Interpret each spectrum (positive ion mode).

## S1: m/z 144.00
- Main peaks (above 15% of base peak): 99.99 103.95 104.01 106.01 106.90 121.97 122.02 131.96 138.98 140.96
Reads as inorganic or metal-containing ion. tR 799 s.

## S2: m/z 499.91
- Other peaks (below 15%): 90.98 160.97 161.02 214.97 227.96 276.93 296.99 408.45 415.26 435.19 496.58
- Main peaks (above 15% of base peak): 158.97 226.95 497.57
Reads as inorganic or metal-containing ion. tR 652 s.

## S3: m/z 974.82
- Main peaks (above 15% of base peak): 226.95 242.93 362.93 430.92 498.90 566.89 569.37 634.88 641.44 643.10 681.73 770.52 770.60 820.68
Ion formula probably C63H108NO6+. tR 610 s.

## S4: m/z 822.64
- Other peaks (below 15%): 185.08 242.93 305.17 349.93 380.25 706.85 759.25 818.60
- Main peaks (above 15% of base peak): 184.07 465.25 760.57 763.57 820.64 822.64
Ion formula probably C48H89NO7P+. This scan alone may not settle the call. tR 533 s.

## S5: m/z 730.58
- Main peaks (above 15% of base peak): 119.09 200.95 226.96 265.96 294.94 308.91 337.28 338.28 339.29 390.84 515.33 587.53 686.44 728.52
Ion formula probably C41H81NO7P+. tR 613 s.

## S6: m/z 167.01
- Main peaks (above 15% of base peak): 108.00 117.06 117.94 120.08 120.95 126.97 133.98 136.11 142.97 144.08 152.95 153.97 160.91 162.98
Reads as inorganic or metal-containing ion. tR 810 s.

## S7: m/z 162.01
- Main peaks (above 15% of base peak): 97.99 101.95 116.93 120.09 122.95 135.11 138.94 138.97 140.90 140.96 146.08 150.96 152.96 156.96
Reads as inorganic or metal-containing ion. tR 806 s.

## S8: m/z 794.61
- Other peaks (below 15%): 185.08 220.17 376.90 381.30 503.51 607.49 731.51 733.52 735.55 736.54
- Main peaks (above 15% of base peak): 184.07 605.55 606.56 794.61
Ion formula probably C46H85NO7P+. tR 501 s.

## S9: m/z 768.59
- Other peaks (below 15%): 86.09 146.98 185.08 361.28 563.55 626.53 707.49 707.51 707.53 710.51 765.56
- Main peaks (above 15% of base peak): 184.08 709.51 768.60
Ion formula probably C44H83NO7P+. Class: Glycerophospholipids. tR 509 s.

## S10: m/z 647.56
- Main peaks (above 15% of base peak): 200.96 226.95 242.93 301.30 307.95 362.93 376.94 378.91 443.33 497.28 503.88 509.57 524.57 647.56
Reads as inorganic or metal-containing ion. tR 727 s.

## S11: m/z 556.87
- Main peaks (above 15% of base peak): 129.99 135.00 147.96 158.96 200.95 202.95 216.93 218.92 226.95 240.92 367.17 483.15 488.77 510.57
Reads as inorganic or metal-containing ion. tR 765 s.

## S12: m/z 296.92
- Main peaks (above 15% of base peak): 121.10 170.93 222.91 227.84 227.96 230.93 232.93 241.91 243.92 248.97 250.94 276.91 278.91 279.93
Reads as inorganic or metal-containing ion. tR 831 s.

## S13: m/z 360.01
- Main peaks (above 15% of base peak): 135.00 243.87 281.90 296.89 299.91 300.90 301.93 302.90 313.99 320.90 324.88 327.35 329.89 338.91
Reads as inorganic or metal-containing ion. tR 829 s.

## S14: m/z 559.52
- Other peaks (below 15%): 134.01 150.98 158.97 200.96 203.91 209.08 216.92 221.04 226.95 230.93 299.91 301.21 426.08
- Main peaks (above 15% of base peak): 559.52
Reads as inorganic or metal-containing ion. tR 721 s.

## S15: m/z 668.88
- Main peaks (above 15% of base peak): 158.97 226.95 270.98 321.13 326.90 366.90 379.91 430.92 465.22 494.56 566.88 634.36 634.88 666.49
Reads as inorganic or metal-containing ion. tR 747 s.

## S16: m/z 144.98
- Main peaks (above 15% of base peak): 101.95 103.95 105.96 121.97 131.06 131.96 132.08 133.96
Reads as inorganic or metal-containing ion. tR 532 s.

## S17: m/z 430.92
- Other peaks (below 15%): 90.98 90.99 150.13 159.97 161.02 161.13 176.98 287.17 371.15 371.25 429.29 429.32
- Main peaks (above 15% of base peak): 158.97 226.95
Reads as inorganic or metal-containing ion. tR 768 s.

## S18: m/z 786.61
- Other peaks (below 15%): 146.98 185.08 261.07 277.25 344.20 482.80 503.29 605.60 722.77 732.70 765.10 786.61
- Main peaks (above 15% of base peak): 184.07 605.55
Ion formula probably C44H85NO8P+. tR 464 s.

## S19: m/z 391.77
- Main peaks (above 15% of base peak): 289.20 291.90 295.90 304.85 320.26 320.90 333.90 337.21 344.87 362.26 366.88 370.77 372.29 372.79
Reads as inorganic or metal-containing ion. tR 802 s.

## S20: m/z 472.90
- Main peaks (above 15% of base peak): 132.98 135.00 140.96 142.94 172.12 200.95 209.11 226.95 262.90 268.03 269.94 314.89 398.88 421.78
Reads as inorganic or metal-containing ion. tR 575 s.

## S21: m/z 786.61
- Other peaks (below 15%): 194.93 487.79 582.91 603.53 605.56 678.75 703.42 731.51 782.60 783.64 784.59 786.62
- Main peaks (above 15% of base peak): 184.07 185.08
Ion formula probably C44H85NO8P+. tR 528 s.

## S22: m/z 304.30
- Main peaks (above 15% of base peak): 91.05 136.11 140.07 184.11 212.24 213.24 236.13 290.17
Ion formula C21H38N+; adduct and structure open. tR 600 s.

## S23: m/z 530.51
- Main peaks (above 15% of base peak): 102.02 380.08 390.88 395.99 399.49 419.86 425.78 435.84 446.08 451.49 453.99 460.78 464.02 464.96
Reads as inorganic or metal-containing ion. tR 817 s.

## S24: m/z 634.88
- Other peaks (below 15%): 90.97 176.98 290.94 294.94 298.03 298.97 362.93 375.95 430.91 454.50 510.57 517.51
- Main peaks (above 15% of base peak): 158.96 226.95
Reads as inorganic or metal-containing ion. tR 759 s.

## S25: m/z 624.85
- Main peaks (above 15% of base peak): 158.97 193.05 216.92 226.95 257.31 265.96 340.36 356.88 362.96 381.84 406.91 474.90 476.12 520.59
Reads as inorganic or metal-containing ion. tR 683 s.

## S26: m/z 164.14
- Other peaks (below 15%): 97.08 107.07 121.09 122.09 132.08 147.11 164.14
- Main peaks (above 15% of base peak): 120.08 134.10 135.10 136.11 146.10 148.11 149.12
C11H18N+; most likely C11H17N as [M+H]+. No structure assigned. tR 784 s.

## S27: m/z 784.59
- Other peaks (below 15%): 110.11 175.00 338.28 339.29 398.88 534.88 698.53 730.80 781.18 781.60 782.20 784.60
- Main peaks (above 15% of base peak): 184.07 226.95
Ion formula probably C44H83NO8P+. tR 595 s.

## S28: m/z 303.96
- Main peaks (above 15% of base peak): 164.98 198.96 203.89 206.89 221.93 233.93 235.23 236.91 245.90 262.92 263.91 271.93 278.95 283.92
Reads as inorganic or metal-containing ion. tR 821 s.

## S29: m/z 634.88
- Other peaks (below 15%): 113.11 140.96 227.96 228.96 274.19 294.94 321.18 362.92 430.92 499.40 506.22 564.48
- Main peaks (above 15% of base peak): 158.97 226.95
Reads as inorganic or metal-containing ion. tR 693 s.

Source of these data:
Organism: Homo sapiens
Instrument: maXis
Study design: Longitudinal sputum samples from a single cystic fibrosis patient over about four years, covering four pulmonary exacerbation events. The study asks whether lipids and other metabolites track exacerbation, treatment and stable states in this individual.
Sample: method: maXis qTOF, positive mode; clinical group: cystic fibrosis; material: sputum; extract: ethyl acetate then methanol
Title: 4y longitudinal
MassIVE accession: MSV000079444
